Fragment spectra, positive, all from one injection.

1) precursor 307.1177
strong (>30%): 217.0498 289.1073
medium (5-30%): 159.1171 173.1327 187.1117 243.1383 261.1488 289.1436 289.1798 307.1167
C16H19O6+; most likely C16H18O6 as [M+H]+. No structure assigned. A better scan would help confirm this. tR 6.9 min.
Fragment ions: 159.1171 C12H15+ | 173.1327 C13H17+ | 187.1117 C13H15O+ | 217.0498 C12H9O4+ loss of C4H10O2 | 289.1073 C16H17O5+ loss of H2O | 307.1167 C16H19O6+ (precursor)

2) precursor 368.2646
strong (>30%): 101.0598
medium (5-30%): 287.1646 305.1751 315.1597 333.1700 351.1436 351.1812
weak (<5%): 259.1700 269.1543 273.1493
C17H38NO7+; most likely C17H34O7 as [M+NH4]+. No structure assigned. tR 7.3 min.
Fragment ions: 101.0598 C5H9O2+

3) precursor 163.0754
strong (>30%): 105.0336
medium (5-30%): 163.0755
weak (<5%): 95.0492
Ion formula C10H11O2+; adduct and structure open. A better scan would help confirm this. tR 8.0 min.
Fragment ions: 95.0492 C6H7O+ loss of C4H4O | 105.0336 C7H5O+ loss of C3H6O | 163.0755 C10H11O2+ (precursor)

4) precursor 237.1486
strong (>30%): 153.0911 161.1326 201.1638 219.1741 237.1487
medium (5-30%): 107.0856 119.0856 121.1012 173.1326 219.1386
Ion formula C14H21O3+; adduct and structure open. tR 10.0 min.
Fragment ions: 107.0856 C8H11+ | 119.0856 C9H11+ | 121.1012 C9H13+ | 153.0911 C9H13O2+ loss of C5H8O | 161.1326 C12H17+ loss of C2H4O3 | 173.1326 C13H17+ loss of CH2O2 + H2O | 219.1386 C14H19O2+ loss of H2O | 237.1487 C14H21O3+ (precursor)

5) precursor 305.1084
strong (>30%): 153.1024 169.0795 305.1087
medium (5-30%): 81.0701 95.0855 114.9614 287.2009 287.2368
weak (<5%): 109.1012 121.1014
Likely diazinon, CCOP(=S)(OCC)Oc1cc(C)nc(C(C)C)n1 (C12H21N2O3PS, [M+H]+). Class: Carboxylic acids and derivatives. tR 10.3 min.
Chance of each structure for C12H21N2O3PS [M+H]+: diazinon, CCOP(=S)(OCC)Oc1cc(C)nc(C(C)C)n1: 0.87 | other: 0.13
Fragment ions: 81.0701 C6H9+ | 95.0855 C7H11+ | 109.1012 C8H13+ | 114.9614 H4O3PS+ | 121.1014 C9H13+ | 169.0795 C8H13N2S+ | 305.1087 C12H22N2O3PS+ (precursor)

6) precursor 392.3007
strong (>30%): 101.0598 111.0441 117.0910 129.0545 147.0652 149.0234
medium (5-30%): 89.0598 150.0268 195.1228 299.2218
Best ion formula, uncertain: C20H42NO6+. tR 10.9 min.
Chance of each structure for C20H38O6 [M+NH4]+: bis(3-hydroxyheptyl) hexanedioate, CCCCC(O)CCOC(=O)CCCCC(=O)OCCC(O)CCCC: 0.04 | bis(5-hydroxyheptyl) hexanedioate, CCC(O)CCCCOC(=O)CCCCC(=O)OCCCCC(O)CC: 0.04 | bis(4-hydroxyheptyl) hexanedioate, CCCC(O)CCCOC(=O)CCCCC(=O)OCCCC(O)CCC: 0.04 | other: 0.88
Fragment ions: 89.0598 C4H9O2+ | 101.0598 C5H9O2+ | 111.0441 C6H7O2+ | 117.0910 C6H13O2+ | 129.0545 C6H9O3+ | 147.0652 C6H11O4+ | 195.1228 C8H19O5+ | 299.2218 C17H31O4+ loss of C3H11NO2

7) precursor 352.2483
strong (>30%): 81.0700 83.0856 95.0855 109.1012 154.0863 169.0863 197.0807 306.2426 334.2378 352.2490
Ion formula C20H34NO4+; adduct and structure open. A better scan would help confirm this. tR 11.2 min.
Fragment ions: 81.0700 C6H9+ | 83.0856 C6H11+ | 95.0855 C7H11+ | 109.1012 C8H13+ | 154.0863 C8H12NO2+ | 169.0863 C9H13O3+ | 197.0807 C10H13O4+ | 306.2426 C19H32NO2+ loss of CH2O2 | 334.2378 C20H32NO3+ loss of H2O | 352.2490 C20H34NO4+ (precursor)

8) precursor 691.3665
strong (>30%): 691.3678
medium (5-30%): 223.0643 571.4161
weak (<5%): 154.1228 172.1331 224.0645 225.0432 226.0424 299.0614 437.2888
Low-mass fragments fit 172.1331 C9H18NO2+, 154.1228 C9H16NO+. No confident formula. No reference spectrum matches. tR 12.6 min.

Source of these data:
Source given for the study: environmental samples
Acquired on: Q Exactive
Preparation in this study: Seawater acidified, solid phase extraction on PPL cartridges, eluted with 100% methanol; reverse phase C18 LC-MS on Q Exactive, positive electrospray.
Extract: solid phase extraction (PPL), methanol
Method: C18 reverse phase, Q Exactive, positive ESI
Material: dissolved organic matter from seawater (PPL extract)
Title: Lab ETNP 2017 and 2018
Tags: DOM, marine metabolomes
Repository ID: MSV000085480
